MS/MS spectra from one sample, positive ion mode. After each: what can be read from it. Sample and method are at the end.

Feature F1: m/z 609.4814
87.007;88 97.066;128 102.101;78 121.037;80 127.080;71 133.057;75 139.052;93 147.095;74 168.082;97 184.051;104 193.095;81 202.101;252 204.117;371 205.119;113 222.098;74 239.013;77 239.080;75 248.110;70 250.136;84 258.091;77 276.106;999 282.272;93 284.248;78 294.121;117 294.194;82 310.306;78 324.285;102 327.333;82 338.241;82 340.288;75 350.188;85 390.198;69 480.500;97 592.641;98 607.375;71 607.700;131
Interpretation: Low-mass fragments fit 102.101 C4H12N3+, 97.066 C6H9O+, 87.007 C3H3O3+. Formula: undetermined. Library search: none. Elutes at 7.2 min.

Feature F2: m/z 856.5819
111.069;79 117.025;74 146.956;102 157.099;59 159.086;64 160.897;63 175.109;58[C10H16NaO+] 184.051;999 184.085;72 185.052;114 195.017;59[C7H9NaO3P+] 203.112;59 236.123;63 284.257;68[C17H34NO2+] 297.261;67 305.963;107 351.091;74 371.227;59 475.385;70 550.375;66 577.518;67 651.521;122 670.427;67 672.503;61 744.354;65 785.570;67 788.557;89 794.045;63 794.510;78 797.505;104[C45H75NaO8P+ (loss of C3H9N)] 800.533;65 838.529;78 852.687;67 853.682;85 854.594;70 856.586;164[precursor]
Interpretation: Tentative composition C48H84NNaO8P+. Elutes at 7.3 min.

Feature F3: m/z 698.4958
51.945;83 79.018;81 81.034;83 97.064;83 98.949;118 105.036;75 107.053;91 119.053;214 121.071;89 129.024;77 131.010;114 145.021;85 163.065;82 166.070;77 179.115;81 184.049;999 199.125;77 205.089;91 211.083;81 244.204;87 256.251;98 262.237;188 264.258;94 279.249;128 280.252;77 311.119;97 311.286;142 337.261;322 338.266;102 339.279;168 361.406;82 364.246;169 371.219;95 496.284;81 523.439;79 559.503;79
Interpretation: Low-mass fragments fit 81.034 C5H5O+, 79.018 C5H3O+. Formula: undetermined. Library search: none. Elutes at 6.6 min.

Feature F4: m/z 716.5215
79.016;97 95.050;90[C6H7O+] 105.072;106 121.071;78 134.979;74 138.030;71 146.953;105 153.102;82 157.066;89 163.116;90 164.832;93 168.041;89[C4H11NO4P+] 172.932;85 184.050;999 185.060;109[C12H9O2+] 207.158;95[C10H23O4+] 221.056;73[C8H14O5P+] 226.918;105 289.863;84 318.977;100 378.281;101[C26H36NO+] 404.835;74 411.840;84 429.116;79 469.362;92 470.969;89 482.240;84 544.357;92 571.495;78 575.495;127 576.578;81 578.574;76 608.507;85 650.503;81 654.438;84 667.506;90
Interpretation: A weak lead: PE 34:2, C39H74NO8P, [M+H]+. Elutes at 5.6 min.

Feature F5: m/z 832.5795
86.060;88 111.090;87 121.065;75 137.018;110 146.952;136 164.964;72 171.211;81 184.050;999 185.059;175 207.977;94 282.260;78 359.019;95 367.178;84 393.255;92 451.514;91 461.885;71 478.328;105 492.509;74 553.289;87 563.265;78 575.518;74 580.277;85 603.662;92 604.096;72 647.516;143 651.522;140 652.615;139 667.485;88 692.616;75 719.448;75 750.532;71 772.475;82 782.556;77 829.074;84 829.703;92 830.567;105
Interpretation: Low-mass fragments fit 171.211 C12H27+, 86.060 C4H8NO+. Formula: undetermined. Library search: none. Elutes at 5.7 min.

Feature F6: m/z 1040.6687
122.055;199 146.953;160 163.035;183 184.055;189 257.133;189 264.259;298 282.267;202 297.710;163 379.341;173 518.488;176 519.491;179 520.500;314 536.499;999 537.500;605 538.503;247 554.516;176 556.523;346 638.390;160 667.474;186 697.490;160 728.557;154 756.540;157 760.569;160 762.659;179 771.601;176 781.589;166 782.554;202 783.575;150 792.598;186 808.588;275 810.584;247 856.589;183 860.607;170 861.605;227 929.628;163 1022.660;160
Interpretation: Precursor loses H2O to 1022.660, C6H12O6 to 860.607. Formula: undetermined. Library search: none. Elutes at 6.4 min.

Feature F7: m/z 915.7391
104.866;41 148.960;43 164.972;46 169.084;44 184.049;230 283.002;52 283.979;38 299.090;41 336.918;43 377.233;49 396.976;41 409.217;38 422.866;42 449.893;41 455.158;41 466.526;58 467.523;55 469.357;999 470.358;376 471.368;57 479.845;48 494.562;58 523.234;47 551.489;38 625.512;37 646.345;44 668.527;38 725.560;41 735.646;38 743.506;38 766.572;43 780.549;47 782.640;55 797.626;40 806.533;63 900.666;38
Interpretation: Tentative composition C58H100NaO6+. Elutes at 7.7 min.

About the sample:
Instrument: maXis
This injection: run type: blank; method: C18 reversed-phase, positive ESI, maXis qTOF
Title: Cross Sectional CF Sputum Samples
Tags: cystic fibrosis, sputum
